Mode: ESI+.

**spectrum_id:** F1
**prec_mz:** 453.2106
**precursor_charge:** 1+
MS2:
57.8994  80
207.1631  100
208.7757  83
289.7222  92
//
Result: Ion formula C19H34KN4O6+; adduct and structure open. This ion alone may not settle the call. Much of the strong signal is not assigned to this ion. Elutes at 336 s. Energy setting: 50.

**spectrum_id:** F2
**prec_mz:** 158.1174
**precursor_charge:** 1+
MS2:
60.0445  10 C2H6NO+ (C6H10O lost)
70.0650  100 C4H8N+ (C4H8O2 lost)
72.0808  24 C4H10N+ (C4H6O2 lost)
86.0965  11 C5H12N+ (C3H4O2 lost)
87.0553  12
94.0648  5 C6H8N+ (C2H8O2 lost)
96.0809  5 C6H10N+ (C2H6O2 lost)
113.0709  32
114.0552  9 C5H8NO2+ (C3H8 lost)
114.0915  19 C6H12NO+ (C2H4O lost)
//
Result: Ion C8H16NO2+, likely [M+H]+ of C8H15NO2; structure open. Estimated probability 0.77. Elutes at 337 s. Energy setting: 50.

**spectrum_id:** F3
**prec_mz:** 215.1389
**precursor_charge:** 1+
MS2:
70.0650  100 C4H8N+
72.0807  9 C4H10N+
116.0705  7 C5H10NO2+ (C5H9NO lost)
215.1390  4 C10H19N2O3+ (precursor)
//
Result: [M+H]+ of C10H18N2O3; probably H-Pro-Val-OH, CC(C)C(NC(=O)C1CCCN1)C(=O)O or a near isomer. Class: Carboxylic acids and derivatives. Estimated probability 0.78. Elutes at 337 s. Energy setting: 50.
Structure candidates for C10H18N2O3 [M+H]+, most likely first: H-Pro-Val-OH, CC(C)C(NC(=O)C1CCCN1)C(=O)O: 78%; other: 22%

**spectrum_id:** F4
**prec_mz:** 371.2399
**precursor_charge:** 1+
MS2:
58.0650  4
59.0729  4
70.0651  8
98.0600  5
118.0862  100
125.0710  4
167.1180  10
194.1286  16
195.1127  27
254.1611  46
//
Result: Formula candidates: C16H31N6O4+ (score 0.60, explains 98%). Top candidate: [M+H]+ of C16H30N6O4. If C16H31N6O4+: assigned ions: 254.1611 C11H20N5O2+, 195.1127 C10H15N2O2+, 194.1286 C10H16N3O+, 167.1180 C9H15N2O+, 125.0710 C6H9N2O+, 118.0862 C5H12NO2+, 98.0600 C5H8NO+, 70.0651 C4H8N+. Elutes at 337 s. Energy setting: 50.

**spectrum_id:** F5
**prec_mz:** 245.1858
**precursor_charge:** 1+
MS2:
69.0697  8 C5H9+
70.0651  4
86.0600  3
86.0964  100 C5H12N+
120.0811  1
132.1021  2
181.0975  2
//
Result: [M+H]+ of C12H24N2O3; a weak lead is H-Leu-Ile-OH, CCC(C)C(NC(=O)C(N)CC(C)C)C(=O)O or something close to it. Estimated probability 0.58. Elutes at 337 s. Energy setting: 50.

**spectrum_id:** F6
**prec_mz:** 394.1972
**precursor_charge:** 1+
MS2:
72.0810  5 C4H10N+
74.0235  6 C2H4NO2+
86.0964  10 C5H12N+
103.0545  6 C8H7+
120.0806  100 C8H10N+
130.0657  9 C9H8N+
142.0024  4
169.8017  4
218.0817  4 C12H12NO3+
235.1080  28 C12H15N2O3+
//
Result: Ion C19H28N3O6+, likely [M+H]+ of C19H27N3O6; structure open. Estimated probability 0.93. Elutes at 337 s. Energy setting: 50.
Structure candidates for C19H27N3O6 [M+H]+, most likely first: Asp-Phe-Leu, CC(C)CC(NC(=O)C(Cc1ccccc1)NC(=O)C(N)CC(=O)O)C(=O)O: 30%; Asp-Phe-Ile, CCC(C)C(NC(=O)C(Cc1ccccc1)NC(=O)C(N)CC(=O)O)C(=O)O: 18%; other: 52%

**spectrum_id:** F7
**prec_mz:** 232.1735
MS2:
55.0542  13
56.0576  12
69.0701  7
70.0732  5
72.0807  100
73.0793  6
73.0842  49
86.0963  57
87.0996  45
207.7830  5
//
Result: [M+H]+ of C11H22N2O3; a weak lead is ValylIsoleucine, CCC(C)C(NC(=O)C(N)C(C)C)C(=O)O or something close to it. Class: Carboxylic acids and derivatives. The selected precursor is its M+1 isotope peak. Estimated probability 0.51. Elutes at 337 s. Energy setting: 50.

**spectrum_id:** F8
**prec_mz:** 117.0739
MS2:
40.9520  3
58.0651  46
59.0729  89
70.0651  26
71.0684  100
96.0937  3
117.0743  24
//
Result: Ion formula C5H10NO2+; adduct and structure open. The selected precursor is its M+1 isotope peak. Estimated probability 0.98. Elutes at 337 s. Energy setting: 50.

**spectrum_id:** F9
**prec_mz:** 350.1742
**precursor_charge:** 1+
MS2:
55.0542  9 C4H7+
56.0494  23 C3H6N+
72.0807  89 C4H10N+
74.0599  42 C3H8NO+
84.0443  10 C4H6NO+
101.0709  29 C4H9N2O+
110.0960  9 C7H12N+
128.1068  25 C7H14NO+
150.0583  8 C5H12NO2S+
173.1284  100 C8H17N2O2+
//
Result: [M+H]+ of C14H27N3O5S; a weak lead is Thr-Val-Met, CSCCC(NC(=O)C(NC(=O)C(N)C(C)O)C(C)C)C(=O)O or something close to it. Estimated probability 0.68. Elutes at 338 s. Energy setting: 50.
Structure candidates for C14H27N3O5S [M+H]+, most likely first: Thr-Val-Met, CSCCC(NC(=O)C(NC(=O)C(N)C(C)O)C(C)C)C(=O)O: 68%; Val-Thr-Met, CSCCC(NC(=O)C(NC(=O)C(N)C(C)C)C(C)O)C(=O)O: 5%; other: 27%

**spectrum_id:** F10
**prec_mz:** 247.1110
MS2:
56.0495  8 C3H6N+
61.0105  7 C2H5S+
70.0651  100 C4H8N+
72.0809  1
86.0967  1
104.0529  6 C4H10NS+
116.0706  12 C5H10NO2+
153.1020  1
158.0605  1
247.1116  2 C10H19N2O3S+ (precursor)
//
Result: [M+H]+ of C10H18N2O3S; probably Methionylproline, CSCCC(N)C(=O)N1CCCC1C(=O)O or a near isomer. Estimated probability 0.73. Elutes at 338 s. Energy setting: 50.
Structure candidates for C10H18N2O3S [M+H]+, most likely first: Methionylproline, CSCCC(N)C(=O)N1CCCC1C(=O)O: 73%; Prolyl-Methionine, CSCCC(NC(=O)C1CCCN1)C(=O)O: 4%; other: 23%

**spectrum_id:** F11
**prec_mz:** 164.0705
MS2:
91.0541  1 C7H7+ (C2H3NO2 lost)
120.0806  3 C8H10N+ (CO2 lost)
136.0757  2 C8H10NO+ (CO lost)
154.0499  5
164.0705  100 C9H10NO2+ (precursor)
//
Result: Ion C9H10NO2+, likely [M+H]+ of C9H9NO2; structure open. Estimated probability 0.71. Elutes at 338 s. Energy setting: 50.
Structure candidates for C9H9NO2 [M+H]+, most likely first: 2-cyclopropylpyridine-4-carboxylic acid, O=C(O)c1ccnc(C2CC2)c1: 13%; other: 87%

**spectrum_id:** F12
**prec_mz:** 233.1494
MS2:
56.0493  28 C3H6N+
57.0335  8 C3H5O+
58.0650  5 C3H8N+
72.0808  5 C4H10N+
74.0600  100 C3H8NO+
86.0965  43 C5H12N+
118.0864  11 C5H12NO2+
132.1022  12 C6H14NO2+
187.0871  11
187.1445  5 C9H19N2O2+ (CH2O2 lost)
//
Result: Ion C10H21N2O4+, likely [M+H]+ of C10H20N2O4; structure open. Estimated probability 0.97. Elutes at 338 s. Energy setting: 50.
Structure candidates for C10H20N2O4 [M+H]+, most likely first: Threonylleucine, CC(C)CC(NC(=O)C(N)C(C)O)C(=O)O: 30%; Thr-Ile, CCC(C)C(NC(=O)C(N)C(C)O)C(=O)O: 10%; other: 60%

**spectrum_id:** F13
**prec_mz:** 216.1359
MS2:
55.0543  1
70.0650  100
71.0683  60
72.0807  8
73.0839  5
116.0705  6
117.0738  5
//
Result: Low-mass fragments fit 116.0705 C5H10NO2+, 72.0807 C4H10N+, 70.0650 C4H8N+. Often a marker: 70.0650 (proline immonium); isomers are possible. The spectrum may be mixed. Elutes at 338 s. Energy setting: 50.

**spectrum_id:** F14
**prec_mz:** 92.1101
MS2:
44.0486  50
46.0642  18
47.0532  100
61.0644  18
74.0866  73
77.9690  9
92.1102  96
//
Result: Losses from the precursor: C2H7N to 47.0532. Elutes at 338 s. Energy setting: 50.

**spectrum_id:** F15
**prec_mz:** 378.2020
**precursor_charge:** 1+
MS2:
55.0543  4
70.0650  62 C4H8N+
72.0807  35 C4H10N+
84.0807  3
91.0544  8 C7H7+
116.0705  41 C5H10NO2+
119.0493  7 C8H7O+
136.0756  100 C8H10NO+
235.1439  17 C13H19N2O2+
279.1327  4
//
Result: [M+H]+ of C19H27N3O5; a weak lead is Tyr-Val-Pro, CC(C)C(NC(=O)C(N)Cc1ccc(O)cc1)C(=O)N1CCCC1C(=O)O or something close to it. Estimated probability 0.52. Elutes at 339 s. Energy setting: 50.
Structure candidates for C19H27N3O5 [M+H]+, most likely first: Val-Tyr-Pro, CC(C)C(N)C(=O)NC(Cc1ccc(O)cc1)C(=O)N1CCCC1C(=O)O: 27%; Tyr-Val-Pro, CC(C)C(NC(=O)C(N)Cc1ccc(O)cc1)C(=O)N1CCCC1C(=O)O: 20%; other: 53%

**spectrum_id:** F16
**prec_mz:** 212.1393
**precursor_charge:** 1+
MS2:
56.0496  21 C3H6N+
70.0652  15 C4H8N+
84.0807  47 C5H10N+
111.0551  89 C5H7N2O+
125.0711  12 C6H9N2O+ (C4H9NO lost)
139.0503  100 C6H7N2O2+ (C4H11N lost)
140.0583  15 C6H8N2O2+•
153.0664  14 C7H9N2O2+ (C3H9N lost)
167.1167  29
195.1128  84 C10H15N2O2+ (NH3 lost)
//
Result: Ion C10H18N3O2+, likely [M+H]+ of C10H17N3O2; structure open. Estimated probability 0.81. Elutes at 339 s. Energy setting: 50.

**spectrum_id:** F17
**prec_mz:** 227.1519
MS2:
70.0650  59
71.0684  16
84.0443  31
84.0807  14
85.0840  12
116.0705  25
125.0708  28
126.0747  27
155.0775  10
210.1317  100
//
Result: Low-mass fragments fit 125.0708 C6H9N2O+, 116.0705 C5H10NO2+, 84.0807 C5H10N+, 84.0443 C4H6NO+, 70.0650 C4H8N+. Often a marker: 84.0443 (glutamate or glutamine fragment), 70.0650 (proline immonium); isomers are possible. The spectrum may be mixed. Elutes at 339 s. Energy setting: 50.

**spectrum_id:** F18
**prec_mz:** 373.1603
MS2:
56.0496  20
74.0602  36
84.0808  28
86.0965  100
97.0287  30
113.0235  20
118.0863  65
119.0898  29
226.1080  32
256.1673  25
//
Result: Low-mass fragments fit 118.0863 C5H12NO2+, 113.0235 C5H5O3+, 97.0287 C5H5O2+, 86.0965 C5H12N+, 84.0808 C5H10N+, 74.0602 C3H8NO+, 56.0496 C3H6N+. Often a marker: 86.0965 (leucine or isoleucine immonium), 84.0808 (lysine or pipecolate immonium); isomers are possible. Elutes at 340 s. Energy setting: 50.

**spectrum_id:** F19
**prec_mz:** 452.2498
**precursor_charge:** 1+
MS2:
56.0496  24 C3H6N+
69.0698  12 C5H9+
95.0602  42 C5H7N2+
110.0712  100 C5H8N3+
112.1119  46 C7H14N+
136.0870  54 C7H10N3+
169.1332  12 C9H17N2O+
234.1234  76 C12H16N3O2+
249.1710  73 C13H21N4O+
295.1766  20 C14H23N4O3+
//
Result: Ion formula probably C21H34N5O6+. This scan alone may not settle the call. Estimated probability 0.77. Elutes at 340 s. Energy setting: 50.

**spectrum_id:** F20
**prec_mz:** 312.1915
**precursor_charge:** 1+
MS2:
54.9142  3
60.0787  2
70.0650  100 C4H8N+
72.0806  5 C4H10N+
97.0171  2
116.0709  10 C5H10NO2+
169.1336  27 C9H17N2O+
197.1290  4 C10H17N2O2+
//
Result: [M+H]+ of C15H25N3O4; a weak lead is Pro-Val-Pro, CC(C)C(NC(=O)C1CCCN1)C(=O)N1CCCC1C(=O)O or something close to it. Estimated probability 0.64. Elutes at 341 s. Energy setting: 50.
Structure candidates for C15H25N3O4 [M+H]+, most likely first: Pro-Val-Pro, CC(C)C(NC(=O)C1CCCN1)C(=O)N1CCCC1C(=O)O: 64%; Val-pro-pro, CC(C)C(N)C(=O)N1CCCC1C(=O)N1CCCC1C(=O)O: 6%; other: 30%

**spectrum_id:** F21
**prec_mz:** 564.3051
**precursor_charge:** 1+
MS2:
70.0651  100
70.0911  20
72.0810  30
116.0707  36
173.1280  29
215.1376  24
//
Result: Low-mass fragments fit 173.1280 C8H17N2O2+, 116.0707 C5H10NO2+, 72.0810 C4H10N+, 70.0651 C4H8N+. Often a marker: 70.0651 (proline immonium); isomers are possible. Elutes at 341 s. Energy setting: 50.

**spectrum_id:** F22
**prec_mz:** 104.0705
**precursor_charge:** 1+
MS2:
45.0335  11 C2H5O+ (C2H5NO lost)
56.0494  100 C3H6N+ (CH4O2 lost)
58.0651  13 C3H8N+ (CH2O2 lost)
60.0808  18 C3H10N+ (CO2 lost)
61.0106  85
69.0335  10 C4H5O+ (H2O + NH3 lost)
86.0603  9 C4H8NO+ (H2O lost)
87.0441  28 C4H7O2+ (NH3 lost)
92.0193  7
104.0710  16 C4H10NO2+ (precursor)
//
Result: Ion C4H10NO2+, likely [M+H]+ of C4H9NO2; structure open. Estimated probability 0.85. Elutes at 341 s. Energy setting: 50.
Structure candidates for C4H9NO2 [M+H]+, most likely first: (3-aminooxetan-3-yl)methanol, NC1(CO)COC1: 11%; other: 89%

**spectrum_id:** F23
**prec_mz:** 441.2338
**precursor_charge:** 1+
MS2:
51.9905  20
70.0652  100 C4H8N+
72.0806  22 C4H10N+
286.7090  22
//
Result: Ion C20H33N4O7+, likely [M+H]+ of C20H32N4O7; structure open. This scan alone may not settle the call. Estimated probability 0.93. Elutes at 341 s. Energy setting: 50.

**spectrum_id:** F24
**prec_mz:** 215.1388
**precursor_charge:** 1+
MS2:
70.0650  100 C4H8N+
72.0807  6 C4H10N+
116.0705  6 C5H10NO2+ (C5H9NO lost)
215.1388  4 C10H19N2O3+ (precursor)
//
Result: [M+H]+ of C10H18N2O3; probably H-Pro-Val-OH, CC(C)C(NC(=O)C1CCCN1)C(=O)O or a near isomer. Estimated probability 0.78. Elutes at 341 s. Energy setting: 50.
Structure candidates for C10H18N2O3 [M+H]+, most likely first: H-Pro-Val-OH, CC(C)C(NC(=O)C1CCCN1)C(=O)O: 78%; other: 22%

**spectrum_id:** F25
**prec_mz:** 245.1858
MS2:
58.0653  1
69.0697  8 C5H9+
70.0650  4 C4H8N+
86.0597  1
86.0963  100 C5H12N+
120.0810  1
125.0716  1
132.1021  3
154.0734  2
181.0979  1
//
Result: [M+H]+ of C12H24N2O3; a weak lead is H-Leu-Ile-OH, CCC(C)C(NC(=O)C(N)CC(C)C)C(=O)O or something close to it. Class: Carboxylic acids and derivatives. Estimated probability 0.57. Elutes at 342 s. Energy setting: 50.

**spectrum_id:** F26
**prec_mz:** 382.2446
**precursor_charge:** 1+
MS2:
83.0607  8 C4H7N2+
86.0967  9 C5H12N+
95.0605  7 C5H7N2+
110.0713  100 C5H8N3+
166.0612  12 C7H8N3O2+
178.1344  9 C10H16N3+
223.1554  9 C11H19N4O+
234.1236  9 C12H16N3O2+
251.1513  11 C14H21NO3+•
269.1603  16 C12H21N4O3+
//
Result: [M+H]+ of C18H31N5O4; a weak lead is CCC(C)C(N)C(=O)NC(Cc1cnc[nH]1)C(=O)NC(CC(C)C)C(=O)O or something close to it. Estimated probability 0.53. Elutes at 342 s. Energy setting: 50.
Structure candidates for C18H31N5O4 [M+H]+, most likely first: CC(C)CC(N)C(=O)NC(Cc1cnc[nH]1)C(=O)NC(CC(C)C)C(=O)O: 15%; CCC(C)C(NC(=O)C(Cc1cnc[nH]1)NC(=O)C(N)CC(C)C)C(=O)O: 9%; CCC(C)C(N)C(=O)NC(Cc1cnc[nH]1)C(=O)NC(CC(C)C)C(=O)O: 5%; CCC(C)C(N)C(=O)NC(Cc1cnc[nH]1)C(=O)NC(C(=O)O)C(C)CC: 4%; other: 67%

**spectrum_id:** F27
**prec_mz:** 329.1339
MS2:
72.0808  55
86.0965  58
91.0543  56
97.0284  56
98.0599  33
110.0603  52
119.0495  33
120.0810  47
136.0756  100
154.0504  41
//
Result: Formula candidates: C14H21N2O7+ (score 0.86, explains 88%). Top candidate: [M+H]+ of C14H20N2O7. If C14H21N2O7+: peaks explained: 154.0504 C7H8NO3+, 136.0756 C8H10NO+, 120.0810 C8H10N+, 119.0495 C8H7O+, 110.0603 C6H8NO+, 98.0599 C5H8NO+, 97.0284 C5H5O2+, 91.0543 C7H7+, 86.0965 C5H12N+, 72.0808 C4H10N+. Elutes at 342 s. Energy setting: 50.

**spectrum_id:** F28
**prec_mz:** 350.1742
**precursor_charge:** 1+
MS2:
55.0542  8 C4H7+
56.0494  20 C3H6N+
72.0807  74 C4H10N+
74.0600  33 C3H8NO+
84.0443  9 C4H6NO+
101.0709  26 C4H9N2O+
110.0964  8 C7H12N+
128.1071  23 C7H14NO+
150.0588  8 C5H12NO2S+
173.1285  100 C8H17N2O2+
//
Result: [M+H]+ of C14H27N3O5S; a weak lead is Thr-Val-Met, CSCCC(NC(=O)C(NC(=O)C(N)C(C)O)C(C)C)C(=O)O or something close to it. Estimated probability 0.68. Elutes at 342 s. Energy setting: 50.
Structure candidates for C14H27N3O5S [M+H]+, most likely first: Thr-Val-Met, CSCCC(NC(=O)C(NC(=O)C(N)C(C)O)C(C)C)C(=O)O: 68%; Val-Thr-Met, CSCCC(NC(=O)C(NC(=O)C(N)C(C)C)C(C)O)C(=O)O: 5%; other: 27%

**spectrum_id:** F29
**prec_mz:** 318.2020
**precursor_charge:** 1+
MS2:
55.0542  10 C4H7+
56.0494  12 C3H6N+
60.0445  8 C2H6NO+
72.0807  100 C4H10N+
74.0599  35 C3H8NO+
86.0964  10 C5H12N+
101.0708  21 C4H9N2O+
128.1069  16 C7H14NO+
159.1126  17 C7H15N2O2+
173.1283  82 C8H17N2O2+
//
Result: [M+H]+ of C14H27N3O5; a weak lead is Thr-Val-Val, CC(C)C(NC(=O)C(NC(=O)C(N)C(C)O)C(C)C)C(=O)O or something close to it. Estimated probability 0.59. Elutes at 343 s. Energy setting: 50.
Structure candidates for C14H27N3O5 [M+H]+, most likely first: Thr-Val-Val, CC(C)C(NC(=O)C(NC(=O)C(N)C(C)O)C(C)C)C(=O)O: 59%; other: 41%

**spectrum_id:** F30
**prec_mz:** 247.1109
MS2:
56.0494  6 C3H6N+
61.0106  4
70.0650  100 C4H8N+
86.0965  1
104.0527  5 C4H10NS+
116.0705  8 C5H10NO2+
247.1116  1 C10H19N2O3S+ (precursor)
//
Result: [M+H]+ of C10H18N2O3S; probably Methionylproline, CSCCC(N)C(=O)N1CCCC1C(=O)O or a near isomer. Estimated probability 0.73. Elutes at 343 s. Energy setting: 50.
Structure candidates for C10H18N2O3S [M+H]+, most likely first: Methionylproline, CSCCC(N)C(=O)N1CCCC1C(=O)O: 73%; Prolyl-Methionine, CSCCC(NC(=O)C1CCCN1)C(=O)O: 4%; other: 23%

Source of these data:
Sample origin: Escherichia coli
Mass spectrometer: Thermo Orbitrap Exploris 240
This injection: strain: clinical isolate; material: culture supernatant; dose: 4x MIC; time: 2 h
Project: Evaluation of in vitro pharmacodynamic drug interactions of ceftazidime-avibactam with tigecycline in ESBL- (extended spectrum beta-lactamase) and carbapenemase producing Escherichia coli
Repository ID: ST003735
